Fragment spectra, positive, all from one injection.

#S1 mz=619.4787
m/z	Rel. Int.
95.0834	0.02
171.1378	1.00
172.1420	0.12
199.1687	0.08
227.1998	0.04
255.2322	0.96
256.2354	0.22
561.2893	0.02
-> Ion formula probably C34H67O9+. Another ion of the same compound would help confirm this. (p = 0.77). Elutes at 7.3 min.
Peak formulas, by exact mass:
  255.2322 C16H31O2+
  227.1998 C14H27O2+
  199.1687 C12H23O2+
  171.1378 C10H19O2+

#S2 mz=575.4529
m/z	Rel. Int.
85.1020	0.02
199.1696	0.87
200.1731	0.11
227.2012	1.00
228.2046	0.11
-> [M+H]+ of C32H62O8; probably CCCCCCCCCCCC(=O)OCCOCCOCCOCCOCCOC(=O)CCCCCCCCC or a near isomer. Class: Glycerolipids. (p = 0.71). Elutes at 7.4 min.
Ranked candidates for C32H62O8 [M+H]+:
  CCCCCCCCCCCC(=O)OCCOCCOCCOCCOCCOC(=O)CCCCCCCCC: 71%
  other: 29%
Peak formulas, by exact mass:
  227.2012 C14H27O2+
  199.1696 C12H23O2+

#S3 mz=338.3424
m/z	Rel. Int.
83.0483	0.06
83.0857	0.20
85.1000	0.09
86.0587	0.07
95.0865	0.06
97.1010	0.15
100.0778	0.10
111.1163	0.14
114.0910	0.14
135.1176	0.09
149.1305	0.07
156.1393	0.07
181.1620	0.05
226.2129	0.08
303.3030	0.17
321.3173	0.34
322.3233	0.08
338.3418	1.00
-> Tentatively the lipid FA 22:1 amide (C22H43NO, [M+H]+). (p = 0.61). Elutes at 7.4 min.
Peak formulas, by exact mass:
  338.3418 C22H44NO+ (precursor)
  303.3030 C22H39+ (H2O + NH3 lost)
  135.1176 C10H15+
  114.0910 C6H12NO+
  111.1163 C8H15+
  97.1010 C7H13+
  95.0865 C7H11+
  85.1000 C6H13+
  83.0857 C6H11+
  83.0483 C5H7O+

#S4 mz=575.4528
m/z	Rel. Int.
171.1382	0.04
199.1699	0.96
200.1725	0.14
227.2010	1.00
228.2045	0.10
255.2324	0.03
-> [M+H]+ of C32H62O8; probably CCCCCCCCCCCC(=O)OCCOCCOCCOCCOCCOC(=O)CCCCCCCCC or a near isomer. (p = 0.71). Elutes at 7.4 min.
Ranked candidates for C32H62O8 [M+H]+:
  CCCCCCCCCCCC(=O)OCCOCCOCCOCCOCCOC(=O)CCCCCCCCC: 71%
  other: 29%
Peak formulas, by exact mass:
  227.2010 C14H27O2+
  199.1699 C12H23O2+
  171.1382 C10H19O2+

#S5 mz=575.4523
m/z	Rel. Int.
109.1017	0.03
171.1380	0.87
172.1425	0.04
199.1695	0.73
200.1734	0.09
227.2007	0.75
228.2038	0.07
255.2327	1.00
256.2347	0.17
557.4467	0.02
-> Ion formula probably C32H63O8+. (p = 0.64). Elutes at 7.4 min.
Ranked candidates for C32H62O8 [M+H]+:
  CCCCCCCCCCCCCC(=O)OCCOCCOCCOCCOCCOC(=O)CCCCCCC (in silico): 16%
  other: 84%
Peak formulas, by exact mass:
  255.2327 C16H31O2+
  227.2007 C14H27O2+
  199.1695 C12H23O2+
  171.1380 C10H19O2+

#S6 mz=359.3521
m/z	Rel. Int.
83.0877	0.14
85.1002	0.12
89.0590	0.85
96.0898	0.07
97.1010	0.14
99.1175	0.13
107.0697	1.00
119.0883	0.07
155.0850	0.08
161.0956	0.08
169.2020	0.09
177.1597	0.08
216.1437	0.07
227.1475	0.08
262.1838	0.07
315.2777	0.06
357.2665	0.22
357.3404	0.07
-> Tentatively the lipid MG O-19:0 (C22H46O3, [M+H]+). (p = 0.64). Elutes at 7.5 min.
Peak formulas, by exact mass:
  107.0697 C4H11O3+
  99.1175 C7H15+
  97.1010 C7H13+
  85.1002 C6H13+

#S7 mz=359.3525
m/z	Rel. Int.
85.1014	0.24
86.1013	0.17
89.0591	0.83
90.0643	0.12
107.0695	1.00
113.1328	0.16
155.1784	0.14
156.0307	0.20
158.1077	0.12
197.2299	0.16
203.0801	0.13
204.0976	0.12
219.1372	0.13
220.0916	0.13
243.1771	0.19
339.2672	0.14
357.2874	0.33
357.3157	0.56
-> Ion formula probably C22H47O3+. Elutes at 7.5 min.

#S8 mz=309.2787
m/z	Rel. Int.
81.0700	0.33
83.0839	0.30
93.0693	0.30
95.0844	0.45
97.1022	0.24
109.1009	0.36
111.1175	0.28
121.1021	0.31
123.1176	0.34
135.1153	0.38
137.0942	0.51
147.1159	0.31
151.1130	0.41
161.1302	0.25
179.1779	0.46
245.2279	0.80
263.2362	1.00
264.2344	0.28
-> Tentatively the lipid FA 18:2 ethyl ester (C20H36O2, [M+H]+). Elutes at 7.5 min.

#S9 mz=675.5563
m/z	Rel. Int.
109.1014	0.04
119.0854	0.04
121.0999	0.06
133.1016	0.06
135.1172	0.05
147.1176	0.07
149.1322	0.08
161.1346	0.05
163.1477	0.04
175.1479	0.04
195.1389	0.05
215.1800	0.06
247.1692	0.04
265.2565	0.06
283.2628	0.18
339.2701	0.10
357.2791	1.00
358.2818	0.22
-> C42H75O6+; most likely C42H74O6 as [M+H]+. No structure assigned. Class: Steroids and steroid derivatives. (p = 0.89). Elutes at 7.7 min.
Ranked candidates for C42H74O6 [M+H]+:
  CCCCCCC(O)CCCCCCCCCCC(=O)OC1CCC2(C)C(CCC3C2CC(O)C2(C)C(C(C)CCC(=O)O)CCC32)C1 (in silico): 8%
  CCCCCCC(O)CCCCCCCCCCC(=O)OC1CCC2(C)C(C1)CC(O)C1C2CCC2(C)C(C(C)CCC(=O)O)CCC12 (in silico): 6%
  other: 86%
Peak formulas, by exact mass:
  357.2791 C24H37O2+
  339.2701 C24H35O+
  283.2628 C18H35O2+
  215.1800 C16H23+
  195.1389 C12H19O2+
  175.1479 C13H19+
  149.1322 C11H17+
  147.1176 C11H15+
  135.1172 C10H15+
  133.1016 C10H13+
  121.0999 C9H13+

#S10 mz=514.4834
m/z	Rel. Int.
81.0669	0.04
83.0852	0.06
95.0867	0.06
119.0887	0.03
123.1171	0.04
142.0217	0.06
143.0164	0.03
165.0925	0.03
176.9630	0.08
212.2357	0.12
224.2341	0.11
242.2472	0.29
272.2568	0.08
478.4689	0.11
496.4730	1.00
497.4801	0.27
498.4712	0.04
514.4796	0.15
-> Tentatively the lipid Cer 31:0;O3 (C31H63NO4, [M+H]+). (p = 0.63). Elutes at 7.7 min.
Peak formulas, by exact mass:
  514.4796 C31H64NO4+ (precursor)
  496.4730 C31H62NO3+ (H2O lost)
  272.2568 C16H34NO2+
  242.2472 C15H32NO+
  212.2357 C14H30N+
  83.0852 C6H11+

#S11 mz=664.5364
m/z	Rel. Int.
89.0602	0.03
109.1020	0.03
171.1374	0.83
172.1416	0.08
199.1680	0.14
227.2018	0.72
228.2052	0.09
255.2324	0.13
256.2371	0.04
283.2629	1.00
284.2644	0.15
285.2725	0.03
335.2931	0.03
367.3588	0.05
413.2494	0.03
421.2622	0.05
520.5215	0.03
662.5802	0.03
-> [M+NH4]+ of C36H70O9; a weak lead is CCCCCCCCCCCCCCCC(=O)OCCOCCOCCOCCOCCOCCOC(=O)CCCCCCC or something close to it. (p = 0.52). Elutes at 7.8 min.
Ranked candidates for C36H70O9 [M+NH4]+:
  CCCCCCCCCCCCCCCC(=O)OCCOCCOCCOCCOCCOCCOC(=O)CCCCCCC: 29%
  CCCCCCCCCCCC(=O)OCCOCCOCCOCCOCCOCCOC(=O)CCCCCCCCCCC: 28%
  CCCCCCCCCCCCCC(=O)OCCOCCOCCOCCOCCOCCOC(=O)CCCCCCCCC (in silico): 4%
  other: 39%
Peak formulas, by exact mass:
  367.3588 C24H47O2+
  283.2629 C18H35O2+
  255.2324 C16H31O2+
  227.2018 C14H27O2+
  199.1680 C12H23O2+
  171.1374 C10H19O2+

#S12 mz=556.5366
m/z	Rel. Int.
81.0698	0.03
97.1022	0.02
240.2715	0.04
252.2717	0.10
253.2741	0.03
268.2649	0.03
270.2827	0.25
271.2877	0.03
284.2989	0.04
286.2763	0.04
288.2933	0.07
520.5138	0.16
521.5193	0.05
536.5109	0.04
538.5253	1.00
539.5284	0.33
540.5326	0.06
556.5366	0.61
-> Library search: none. No formula scored well. Mass differences fit H2O to 538.5253, 2 H2O to 520.5138. Elutes at 8.1 min.

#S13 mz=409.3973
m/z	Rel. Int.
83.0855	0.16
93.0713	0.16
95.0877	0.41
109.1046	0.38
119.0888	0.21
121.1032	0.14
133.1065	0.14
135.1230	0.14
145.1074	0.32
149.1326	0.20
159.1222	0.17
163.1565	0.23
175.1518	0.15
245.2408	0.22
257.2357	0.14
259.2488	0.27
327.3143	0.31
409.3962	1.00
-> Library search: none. No formula scored well. Small ions: 149.1326 C11H17+, 145.1074 C5H13N4O+, 83.0855 C6H11+. Elutes at 8.3 min.

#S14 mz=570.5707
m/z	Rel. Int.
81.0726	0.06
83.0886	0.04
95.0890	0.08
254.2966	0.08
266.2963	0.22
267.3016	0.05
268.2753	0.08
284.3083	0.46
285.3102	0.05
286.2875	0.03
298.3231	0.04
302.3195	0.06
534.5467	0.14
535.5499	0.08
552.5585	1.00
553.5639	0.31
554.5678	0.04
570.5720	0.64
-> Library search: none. No formula scored well. Mass differences fit H2O to 552.5585, 2 H2O to 534.5467. Elutes at 8.5 min.

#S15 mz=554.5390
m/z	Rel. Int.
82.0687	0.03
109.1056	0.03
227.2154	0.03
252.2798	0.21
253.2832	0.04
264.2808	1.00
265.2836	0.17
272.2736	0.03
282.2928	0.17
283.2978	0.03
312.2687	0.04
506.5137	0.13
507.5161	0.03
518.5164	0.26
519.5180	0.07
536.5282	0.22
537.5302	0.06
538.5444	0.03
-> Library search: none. No formula scored well. Mass differences fit H2O to 536.5282, 2 H2O to 518.5164. Elutes at 8.5 min.

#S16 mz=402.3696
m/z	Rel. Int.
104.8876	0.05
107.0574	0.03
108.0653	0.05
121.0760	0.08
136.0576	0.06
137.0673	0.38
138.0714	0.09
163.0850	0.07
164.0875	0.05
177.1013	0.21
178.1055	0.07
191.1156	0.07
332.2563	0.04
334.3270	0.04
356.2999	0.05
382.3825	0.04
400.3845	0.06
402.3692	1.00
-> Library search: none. No formula scored well. Small ions: 108.0653 C3H10NO3+. Elutes at 8.5 min.

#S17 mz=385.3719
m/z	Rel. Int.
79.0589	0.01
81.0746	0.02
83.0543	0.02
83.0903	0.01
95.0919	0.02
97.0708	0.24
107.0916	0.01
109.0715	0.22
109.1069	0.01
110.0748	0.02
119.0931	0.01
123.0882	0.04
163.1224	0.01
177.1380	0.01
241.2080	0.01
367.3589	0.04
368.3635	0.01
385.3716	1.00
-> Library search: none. No formula scored well. Mass differences fit H2O to 367.3589. Small ions: 163.1224 C10H15N2+. Elutes at 8.7 min.

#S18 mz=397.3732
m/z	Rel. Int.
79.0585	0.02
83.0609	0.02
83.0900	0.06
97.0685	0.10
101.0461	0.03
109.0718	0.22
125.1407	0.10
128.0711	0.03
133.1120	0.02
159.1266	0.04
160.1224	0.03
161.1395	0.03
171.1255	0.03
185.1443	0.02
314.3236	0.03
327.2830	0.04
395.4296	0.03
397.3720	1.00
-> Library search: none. No formula scored well. Small ions: 161.1395 C6H17N4O+, 128.0711 C6H10NO2+, 83.0609 C4H7N2+. Elutes at 8.7 min.

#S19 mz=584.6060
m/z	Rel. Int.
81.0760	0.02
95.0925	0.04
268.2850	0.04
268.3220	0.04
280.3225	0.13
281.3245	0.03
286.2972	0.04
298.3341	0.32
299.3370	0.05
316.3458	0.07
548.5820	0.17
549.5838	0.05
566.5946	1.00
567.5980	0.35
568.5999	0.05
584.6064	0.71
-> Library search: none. No formula scored well. Mass differences fit H2O to 566.5946, 2 H2O to 548.5820. Elutes at 8.8 min.

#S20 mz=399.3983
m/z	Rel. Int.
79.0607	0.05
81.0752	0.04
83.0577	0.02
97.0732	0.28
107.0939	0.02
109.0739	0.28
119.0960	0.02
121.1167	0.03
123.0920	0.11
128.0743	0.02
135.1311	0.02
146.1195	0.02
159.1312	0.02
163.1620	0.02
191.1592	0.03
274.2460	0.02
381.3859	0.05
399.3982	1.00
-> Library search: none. No formula scored well. Mass differences fit H2O to 381.3859. Small ions: 123.0920 C7H11N2+. Elutes at 8.9 min.

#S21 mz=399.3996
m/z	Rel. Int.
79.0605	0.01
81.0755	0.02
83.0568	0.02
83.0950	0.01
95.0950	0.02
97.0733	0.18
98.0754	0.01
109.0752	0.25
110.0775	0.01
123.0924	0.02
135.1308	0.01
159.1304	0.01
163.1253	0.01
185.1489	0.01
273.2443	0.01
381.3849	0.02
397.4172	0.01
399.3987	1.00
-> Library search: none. No formula scored well. Small ions: 123.0924 C7H11N2+, 109.0752 C6H9N2+. Elutes at 8.9 min.

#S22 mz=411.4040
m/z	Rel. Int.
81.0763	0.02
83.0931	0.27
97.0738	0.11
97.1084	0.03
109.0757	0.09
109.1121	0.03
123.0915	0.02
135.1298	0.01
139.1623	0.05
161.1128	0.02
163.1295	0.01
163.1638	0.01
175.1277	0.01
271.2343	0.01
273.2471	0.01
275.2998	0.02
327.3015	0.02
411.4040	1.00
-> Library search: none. No formula scored well. Small ions: 123.0915 C7H11N2+, 109.0757 C6H9N2+. Elutes at 9.0 min.

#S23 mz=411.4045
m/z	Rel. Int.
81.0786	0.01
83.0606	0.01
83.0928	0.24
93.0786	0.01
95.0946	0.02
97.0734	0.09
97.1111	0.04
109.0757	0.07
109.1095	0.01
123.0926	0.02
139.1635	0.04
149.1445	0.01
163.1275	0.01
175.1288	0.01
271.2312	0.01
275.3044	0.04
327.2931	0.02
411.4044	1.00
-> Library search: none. No formula scored well. Small ions: 123.0926 C7H11N2+, 109.0757 C6H9N2+, 83.0606 C4H7N2+. Elutes at 9.0 min.

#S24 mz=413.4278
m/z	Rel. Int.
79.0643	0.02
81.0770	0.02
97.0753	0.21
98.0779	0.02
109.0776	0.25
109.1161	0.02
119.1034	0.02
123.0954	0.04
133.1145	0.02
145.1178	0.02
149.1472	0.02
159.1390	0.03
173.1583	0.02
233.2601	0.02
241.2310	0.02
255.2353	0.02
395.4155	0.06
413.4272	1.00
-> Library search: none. No formula scored well. Mass differences fit H2O to 395.4155. Small ions: 97.0753 C5H9N2+. Elutes at 9.2 min.

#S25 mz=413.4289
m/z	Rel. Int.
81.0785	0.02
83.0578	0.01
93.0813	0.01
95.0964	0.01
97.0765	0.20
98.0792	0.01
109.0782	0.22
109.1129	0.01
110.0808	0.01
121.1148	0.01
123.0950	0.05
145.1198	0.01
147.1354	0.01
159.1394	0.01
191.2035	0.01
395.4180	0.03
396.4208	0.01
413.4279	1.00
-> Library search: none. No formula scored well. Mass differences fit H2O to 395.4180. Small ions: 97.0765 C5H9N2+. Elutes at 9.2 min.

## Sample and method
Source: Homo sapiens
Mass spectrometer: maXis
Extract: 90% ethanol
Material: feces (swab extract)
Dataset: AMG 500 09202016
Repository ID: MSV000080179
